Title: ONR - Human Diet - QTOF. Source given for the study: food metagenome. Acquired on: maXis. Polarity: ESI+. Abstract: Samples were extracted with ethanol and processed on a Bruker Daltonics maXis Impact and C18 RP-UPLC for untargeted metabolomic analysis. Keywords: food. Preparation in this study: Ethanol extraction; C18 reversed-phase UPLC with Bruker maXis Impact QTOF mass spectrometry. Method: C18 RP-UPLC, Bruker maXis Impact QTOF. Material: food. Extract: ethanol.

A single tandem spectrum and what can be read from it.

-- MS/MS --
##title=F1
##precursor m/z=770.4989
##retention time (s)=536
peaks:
  770.507 [17]
  768.539 [7]
  629.552 [5]
  627.529 [14]
  626.522 [32]
  625.519 [15]
  611.474 [6]
  599.503 [18] "C39H67O4+"
  596.476 [17]
  595.472 [32]
  542.492 [7] "C36H64NO2+"
  457.232 [19]
  433.236 [21] "C21H38O7P+"
  415.220 [7]
  339.288 [15]
  338.277 [5]
  337.274 [13] "C21H37O3+"
  315.233 [6]
  313.273 [11] "C19H37O3+"
  195.003 [8]
  184.074 [100] "C5H15NO4P+"
  146.982 [8]
Result: A weak lead: PS 35:4, C41H72NO10P, [M+H]+.
